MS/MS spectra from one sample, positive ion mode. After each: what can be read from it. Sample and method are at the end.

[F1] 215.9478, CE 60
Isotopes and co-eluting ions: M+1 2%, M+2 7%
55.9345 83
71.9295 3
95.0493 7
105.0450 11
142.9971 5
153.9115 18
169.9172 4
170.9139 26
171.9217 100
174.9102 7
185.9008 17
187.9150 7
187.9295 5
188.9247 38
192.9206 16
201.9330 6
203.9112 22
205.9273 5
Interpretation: Reads as inorganic or metal-containing ion. Confidence 0.80. Elutes at 79 s.

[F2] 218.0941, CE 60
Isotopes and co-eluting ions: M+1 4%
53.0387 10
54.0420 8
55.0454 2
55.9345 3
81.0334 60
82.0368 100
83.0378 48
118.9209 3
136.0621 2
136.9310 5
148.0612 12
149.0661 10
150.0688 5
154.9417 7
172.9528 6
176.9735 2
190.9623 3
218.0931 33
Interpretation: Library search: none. Formula: undetermined. Elutes at 243 s.

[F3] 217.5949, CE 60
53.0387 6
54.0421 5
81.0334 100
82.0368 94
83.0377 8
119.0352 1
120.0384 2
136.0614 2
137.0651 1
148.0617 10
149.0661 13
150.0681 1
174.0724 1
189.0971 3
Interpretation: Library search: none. Formula: undetermined. Elutes at 243 s.

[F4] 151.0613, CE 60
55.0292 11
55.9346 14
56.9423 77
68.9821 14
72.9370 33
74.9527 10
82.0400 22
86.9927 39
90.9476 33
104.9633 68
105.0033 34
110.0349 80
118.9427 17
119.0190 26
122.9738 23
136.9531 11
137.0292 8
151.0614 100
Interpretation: Ion formula probably C6H7N4O+. This spectrum alone may not be enough to confirm it. Some main peaks are unassigned, so the spectrum may be mixed. The spectrum may be mixed. Elutes at 169 s.

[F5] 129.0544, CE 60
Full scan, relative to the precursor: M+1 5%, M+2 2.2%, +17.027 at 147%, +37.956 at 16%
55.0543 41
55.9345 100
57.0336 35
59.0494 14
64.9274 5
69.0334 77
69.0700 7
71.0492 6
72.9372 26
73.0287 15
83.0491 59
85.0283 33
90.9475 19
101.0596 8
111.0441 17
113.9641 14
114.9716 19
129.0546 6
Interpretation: Composition C6H9O3+; not identified further. Confidence 1.00. Elutes at 217 s.
Peak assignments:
- 129.0546 C6H9O3+ (precursor)
- 111.0441 C6H7O2+ loss of H2O
- 101.0596 C5H9O2+ loss of CO
- 85.0283 C4H5O2+ loss of C2H4O
- 83.0491 C5H7O+ loss of CH2O2
- 73.0287 C3H5O2+ loss of C3H4O
- 71.0492 C4H7O+ loss of C2H2O2
- 69.0334 C4H5O+ loss of C2H4O2
- 59.0494 C3H7O+ loss of C3H2O2
- 57.0336 C3H5O+ loss of C3H4O2
- 55.0543 C4H7+ loss of C2H2O3

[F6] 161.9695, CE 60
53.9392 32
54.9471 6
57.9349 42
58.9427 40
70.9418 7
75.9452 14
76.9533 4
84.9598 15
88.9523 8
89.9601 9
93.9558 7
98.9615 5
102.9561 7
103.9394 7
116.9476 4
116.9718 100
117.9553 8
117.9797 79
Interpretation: Reads as inorganic or metal-containing ion. Confidence 0.80. The spectrum may be mixed. Elutes at 198 s.

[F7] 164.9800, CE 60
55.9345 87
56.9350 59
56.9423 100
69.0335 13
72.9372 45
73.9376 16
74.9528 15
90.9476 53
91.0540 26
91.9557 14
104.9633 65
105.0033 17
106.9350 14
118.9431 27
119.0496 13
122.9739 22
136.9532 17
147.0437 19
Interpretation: Reads as inorganic or metal-containing ion. Confidence 0.80. The spectrum may be mixed. Elutes at 128 s.

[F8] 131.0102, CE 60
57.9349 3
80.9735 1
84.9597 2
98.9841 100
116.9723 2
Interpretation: Reads as inorganic or metal-containing ion. Confidence 0.80. The spectrum may be mixed. Elutes at 65 s.

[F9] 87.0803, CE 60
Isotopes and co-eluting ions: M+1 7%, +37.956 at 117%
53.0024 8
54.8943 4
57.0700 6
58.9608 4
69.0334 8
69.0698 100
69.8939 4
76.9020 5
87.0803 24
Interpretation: Ion formula probably C5H11O+. This spectrum alone may not be enough to confirm it. Confidence 0.84. Elutes at 142 s.
Chance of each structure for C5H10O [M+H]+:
- Cyclopentanol, OC1CCCC1: 18%
- 2-Methyltetrahydrofuran, CC1CCCO1: 4%
- Isoprenol, C=C(C)CCO: 3%
- not listed: 75%
Peak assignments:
- 87.0803 C5H11O+ (precursor)
- 69.0698 C5H9+ loss of H2O
- 57.0700 C4H9+ loss of CH2O

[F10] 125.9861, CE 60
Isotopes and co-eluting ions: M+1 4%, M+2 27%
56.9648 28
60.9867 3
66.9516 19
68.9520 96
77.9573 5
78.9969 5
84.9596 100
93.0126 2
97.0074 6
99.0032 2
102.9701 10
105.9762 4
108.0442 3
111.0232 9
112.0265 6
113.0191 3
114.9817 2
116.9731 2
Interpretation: Reads as inorganic or metal-containing ion. Confidence 0.65. Elutes at 25 s.

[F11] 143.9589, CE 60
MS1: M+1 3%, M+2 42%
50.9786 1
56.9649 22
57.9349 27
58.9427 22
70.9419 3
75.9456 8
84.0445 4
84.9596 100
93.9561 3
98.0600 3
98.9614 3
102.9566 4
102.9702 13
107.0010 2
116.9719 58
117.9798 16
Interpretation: Reads as inorganic or metal-containing ion. Confidence 0.80. Elutes at 197 s.

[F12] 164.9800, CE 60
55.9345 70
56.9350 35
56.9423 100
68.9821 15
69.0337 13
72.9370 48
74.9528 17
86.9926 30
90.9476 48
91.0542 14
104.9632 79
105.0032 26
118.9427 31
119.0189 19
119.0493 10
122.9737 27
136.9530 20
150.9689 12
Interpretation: Reads as inorganic or metal-containing ion. Confidence 0.80. The spectrum may be mixed. Elutes at 165 s.

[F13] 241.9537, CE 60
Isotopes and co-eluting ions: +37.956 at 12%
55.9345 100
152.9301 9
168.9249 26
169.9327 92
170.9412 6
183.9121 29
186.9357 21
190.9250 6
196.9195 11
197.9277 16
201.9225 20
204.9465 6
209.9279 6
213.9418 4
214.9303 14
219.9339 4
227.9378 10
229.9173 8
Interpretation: Reads as inorganic or metal-containing ion. Confidence 0.80. Elutes at 28 s.

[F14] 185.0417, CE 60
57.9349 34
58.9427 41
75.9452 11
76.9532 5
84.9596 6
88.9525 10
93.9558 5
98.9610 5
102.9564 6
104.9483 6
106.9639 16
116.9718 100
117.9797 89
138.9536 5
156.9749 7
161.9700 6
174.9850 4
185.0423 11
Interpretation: Ion formula probably C6H10NaO5+. This spectrum alone may not be enough to confirm it. Some main peaks are unassigned, so the spectrum may be mixed. The spectrum may be mixed. Elutes at 248 s.

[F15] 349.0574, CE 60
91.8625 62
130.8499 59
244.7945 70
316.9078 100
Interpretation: Reads as inorganic or metal-containing ion. Confidence 0.65. Elutes at 251 s.

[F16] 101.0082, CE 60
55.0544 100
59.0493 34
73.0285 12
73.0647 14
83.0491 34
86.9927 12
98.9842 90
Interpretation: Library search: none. Formula: undetermined. The spectrum may be mixed. Elutes at 220 s.

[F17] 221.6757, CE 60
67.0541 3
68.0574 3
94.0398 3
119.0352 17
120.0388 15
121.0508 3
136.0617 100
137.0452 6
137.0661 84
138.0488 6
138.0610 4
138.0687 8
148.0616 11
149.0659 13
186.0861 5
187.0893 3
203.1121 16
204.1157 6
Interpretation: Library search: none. Formula: undetermined. Elutes at 188 s.

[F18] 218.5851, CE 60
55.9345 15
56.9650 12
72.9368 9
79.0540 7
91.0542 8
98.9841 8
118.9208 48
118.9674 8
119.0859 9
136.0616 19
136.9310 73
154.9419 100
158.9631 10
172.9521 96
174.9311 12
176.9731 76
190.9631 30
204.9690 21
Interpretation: Reads as inorganic or metal-containing ion. Confidence 0.65. The spectrum may be mixed. Elutes at 185 s.

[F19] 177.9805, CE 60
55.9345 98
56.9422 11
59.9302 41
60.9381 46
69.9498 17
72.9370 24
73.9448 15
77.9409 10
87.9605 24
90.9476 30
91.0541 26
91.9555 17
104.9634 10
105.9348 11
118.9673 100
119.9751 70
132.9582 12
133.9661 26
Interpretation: Reads as inorganic or metal-containing ion. Confidence 0.80. The spectrum may be mixed. Elutes at 176 s.

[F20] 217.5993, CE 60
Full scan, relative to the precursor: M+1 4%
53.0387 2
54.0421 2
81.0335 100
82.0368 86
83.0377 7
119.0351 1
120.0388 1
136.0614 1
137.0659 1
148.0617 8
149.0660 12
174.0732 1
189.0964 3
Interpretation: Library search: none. Formula: undetermined. Elutes at 241 s.

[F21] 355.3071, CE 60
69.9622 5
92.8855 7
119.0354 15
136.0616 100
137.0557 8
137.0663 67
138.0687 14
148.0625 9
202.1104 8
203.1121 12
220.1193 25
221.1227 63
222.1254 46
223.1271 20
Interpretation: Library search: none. Formula: undetermined. Elutes at 251 s.

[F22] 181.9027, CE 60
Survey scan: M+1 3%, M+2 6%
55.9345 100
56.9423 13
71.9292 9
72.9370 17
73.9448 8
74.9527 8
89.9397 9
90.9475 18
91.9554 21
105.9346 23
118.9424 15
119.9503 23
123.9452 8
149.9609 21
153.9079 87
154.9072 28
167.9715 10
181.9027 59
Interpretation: Reads as inorganic or metal-containing ion. Confidence 0.65. Elutes at 25 s.

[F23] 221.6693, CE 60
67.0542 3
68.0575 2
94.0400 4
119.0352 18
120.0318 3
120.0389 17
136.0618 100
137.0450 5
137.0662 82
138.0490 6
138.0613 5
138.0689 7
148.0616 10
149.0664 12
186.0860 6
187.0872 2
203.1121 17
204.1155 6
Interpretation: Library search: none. Formula: undetermined. The spectrum may be mixed. Elutes at 185 s.

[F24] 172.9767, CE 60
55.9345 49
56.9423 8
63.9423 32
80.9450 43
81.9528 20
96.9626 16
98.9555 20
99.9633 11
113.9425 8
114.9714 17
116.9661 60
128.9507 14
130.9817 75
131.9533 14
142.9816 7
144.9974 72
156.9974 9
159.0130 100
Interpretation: Reads as inorganic or metal-containing ion. Confidence 0.80. The spectrum may be mixed. Elutes at 236 s.

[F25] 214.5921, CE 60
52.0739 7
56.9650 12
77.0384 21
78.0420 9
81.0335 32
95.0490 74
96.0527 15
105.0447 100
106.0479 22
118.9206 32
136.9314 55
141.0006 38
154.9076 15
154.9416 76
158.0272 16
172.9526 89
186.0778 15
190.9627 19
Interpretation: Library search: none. Formula: undetermined. Elutes at 241 s.

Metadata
Acquired on: Thermo Q Exactive Orbitrap
This injection: run type: standard; material: cytokinins mix; method: positive mode; chromatography: Reversed phase; ACQUITY UPLC BEH C18 (100 x 2.1mm,1.7um)
Study: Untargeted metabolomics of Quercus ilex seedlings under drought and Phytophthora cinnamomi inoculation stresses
